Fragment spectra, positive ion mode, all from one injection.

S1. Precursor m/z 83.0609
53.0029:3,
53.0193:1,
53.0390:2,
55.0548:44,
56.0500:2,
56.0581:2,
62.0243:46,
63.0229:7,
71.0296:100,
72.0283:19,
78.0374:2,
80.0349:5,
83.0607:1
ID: Fragments with one fitting formula: 55.0548 C4H7+. No confident formula. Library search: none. The spectrum may be mixed. Observed at 451 s. Energy setting: 40.

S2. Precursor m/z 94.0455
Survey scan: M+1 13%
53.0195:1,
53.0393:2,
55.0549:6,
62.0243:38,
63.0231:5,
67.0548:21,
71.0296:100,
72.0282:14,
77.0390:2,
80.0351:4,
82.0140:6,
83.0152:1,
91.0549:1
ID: No confident formula. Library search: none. Observed at 449 s. Energy setting: 40.

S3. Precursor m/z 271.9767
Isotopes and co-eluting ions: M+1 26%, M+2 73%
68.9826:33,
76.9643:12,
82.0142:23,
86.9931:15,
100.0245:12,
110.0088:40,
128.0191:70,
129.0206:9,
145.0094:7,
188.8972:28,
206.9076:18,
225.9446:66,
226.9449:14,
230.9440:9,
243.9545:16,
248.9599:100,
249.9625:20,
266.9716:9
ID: Reads as inorganic or metal-containing ion. Confidence 0.80. Observed at 452 s. Energy setting: 40.

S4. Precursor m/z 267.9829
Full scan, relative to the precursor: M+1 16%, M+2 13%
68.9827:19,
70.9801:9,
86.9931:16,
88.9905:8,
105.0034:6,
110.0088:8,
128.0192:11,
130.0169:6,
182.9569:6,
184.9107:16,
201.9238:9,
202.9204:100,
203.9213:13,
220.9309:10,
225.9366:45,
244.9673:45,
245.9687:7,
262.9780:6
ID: Reads as inorganic or metal-containing ion. Confidence 0.80. Observed at 452 s. Energy setting: 40.

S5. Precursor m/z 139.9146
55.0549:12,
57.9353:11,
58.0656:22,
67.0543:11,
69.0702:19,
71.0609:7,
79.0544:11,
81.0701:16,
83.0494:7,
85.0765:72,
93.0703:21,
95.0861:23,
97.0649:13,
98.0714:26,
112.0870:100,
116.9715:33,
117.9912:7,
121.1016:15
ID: No confident formula. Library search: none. Observed at 449 s. Energy setting: 40.

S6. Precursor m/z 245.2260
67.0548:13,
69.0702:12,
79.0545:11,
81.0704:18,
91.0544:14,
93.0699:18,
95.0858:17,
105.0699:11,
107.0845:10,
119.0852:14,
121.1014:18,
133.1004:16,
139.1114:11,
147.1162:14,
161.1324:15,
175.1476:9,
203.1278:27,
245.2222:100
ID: Ion formula C18H29+; adduct and structure open. Confidence 0.99. The spectrum may be mixed. Observed at 449 s. Energy setting: 40.
Peak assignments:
  m/z 67.0548 C5H7+
  m/z 69.0702 C5H9+
  m/z 79.0545 C6H7+
  m/z 81.0704 C6H9+
  m/z 91.0544 C7H7+
  m/z 93.0699 C7H9+
  m/z 95.0858 C7H11+
  m/z 105.0699 C8H9+
  m/z 119.0852 C9H11+
  m/z 121.1014 C9H13+
  m/z 133.1004 C10H13+
  m/z 147.1162 C11H15+
  m/z 161.1324 C12H17+
  m/z 175.1476 C13H19+

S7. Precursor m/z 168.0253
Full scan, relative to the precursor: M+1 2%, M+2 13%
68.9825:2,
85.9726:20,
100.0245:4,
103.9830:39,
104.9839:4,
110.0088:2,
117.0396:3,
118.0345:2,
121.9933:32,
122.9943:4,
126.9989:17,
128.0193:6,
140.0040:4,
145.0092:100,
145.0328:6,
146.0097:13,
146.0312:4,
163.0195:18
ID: Reads as magnesium adduct ion (MgC4H6N3O3+). Confidence 0.55. Observed at 452 s. Energy setting: 40.

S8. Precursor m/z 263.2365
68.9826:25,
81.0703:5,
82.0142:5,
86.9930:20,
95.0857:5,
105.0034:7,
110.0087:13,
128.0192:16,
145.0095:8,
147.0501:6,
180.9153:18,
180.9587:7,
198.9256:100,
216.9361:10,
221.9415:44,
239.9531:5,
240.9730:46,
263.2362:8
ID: Ion formula C18H31O+; adduct and structure open. This ion alone may not settle the call. Some main peaks are unassigned, so the spectrum may be mixed. The spectrum may be mixed. Observed at 452 s. Energy setting: 40.

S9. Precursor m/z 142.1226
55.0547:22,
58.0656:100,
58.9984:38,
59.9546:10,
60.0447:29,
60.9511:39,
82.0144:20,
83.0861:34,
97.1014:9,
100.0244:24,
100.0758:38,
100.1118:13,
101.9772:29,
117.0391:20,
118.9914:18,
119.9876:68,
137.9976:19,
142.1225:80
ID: Ion formula C8H16NO+; adduct and structure open. A better scan would help confirm this. The spectrum may be mixed. Observed at 450 s. Energy setting: 40.

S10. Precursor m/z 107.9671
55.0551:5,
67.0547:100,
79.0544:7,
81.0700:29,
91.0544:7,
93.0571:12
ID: No confident formula. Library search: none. Observed at 449 s. Energy setting: 40.

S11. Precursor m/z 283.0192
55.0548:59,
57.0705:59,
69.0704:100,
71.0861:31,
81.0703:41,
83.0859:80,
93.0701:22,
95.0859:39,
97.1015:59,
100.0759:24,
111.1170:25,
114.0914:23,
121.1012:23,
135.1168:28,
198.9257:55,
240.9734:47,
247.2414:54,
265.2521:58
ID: Losses from the precursor: C3H6 to 240.9734. Fragments with one fitting formula: 81.0703 C6H9+, 71.0861 C5H11+, 69.0704 C5H9+, 57.0705 C4H9+, 55.0548 C4H7+. No confident formula. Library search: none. The spectrum may be mixed. Observed at 452 s. Energy setting: 40.

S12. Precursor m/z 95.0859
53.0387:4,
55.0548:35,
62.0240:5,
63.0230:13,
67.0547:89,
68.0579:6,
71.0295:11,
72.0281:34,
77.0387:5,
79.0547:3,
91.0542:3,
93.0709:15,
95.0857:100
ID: Best ion formula, uncertain: C7H11+. Confidence 0.90. Observed at 449 s. Energy setting: 40.
Peak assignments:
  m/z 53.0387 C4H5+
  m/z 55.0548 C4H7+
  m/z 67.0547 C5H7+
  m/z 95.0857 C7H11+ precursor

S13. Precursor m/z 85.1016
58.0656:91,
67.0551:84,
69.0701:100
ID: Best ion formula, uncertain: C6H13+. The spectrum may be mixed. Observed at 450 s. Energy setting: 40.

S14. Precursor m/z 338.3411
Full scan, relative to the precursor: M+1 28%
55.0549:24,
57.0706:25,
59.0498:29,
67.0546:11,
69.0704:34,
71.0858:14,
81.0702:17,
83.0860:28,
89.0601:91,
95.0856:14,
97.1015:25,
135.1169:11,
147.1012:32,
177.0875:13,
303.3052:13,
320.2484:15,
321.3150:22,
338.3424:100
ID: Ion formula C22H44NO+; adduct and structure open. Confidence 0.94. Observed at 449 s. Energy setting: 40.
Peak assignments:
  m/z 55.0549 C4H7+
  m/z 57.0706 C4H9+
  m/z 59.0498 C3H7O+
  m/z 67.0546 C5H7+
  m/z 69.0704 C5H9+
  m/z 71.0858 C5H11+
  m/z 81.0702 C6H9+
  m/z 83.0860 C6H11+
  m/z 95.0856 C7H11+
  m/z 97.1015 C7H13+
  m/z 135.1169 C10H15+
  m/z 303.3052 C22H39+
  m/z 321.3150 C22H41O+
  m/z 338.3424 C22H44NO+ precursor

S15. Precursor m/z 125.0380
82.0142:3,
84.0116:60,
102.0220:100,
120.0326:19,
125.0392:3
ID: Reads as calcium adduct ion (CaC4H9N2+). Confidence 0.61. Observed at 451 s. Energy setting: 40.

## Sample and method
Sample origin: Homo sapiens
MS platform: Thermo Q Exactive HF-X Orbitrap
Run details: material: gastric cancer cells; genotype: ESRP1 knockdown (shRNA); strain: SNU-668 Erastin-resistant; method: positive ion mode; sample source: siESRP1_2; treatment: Knockout
Study: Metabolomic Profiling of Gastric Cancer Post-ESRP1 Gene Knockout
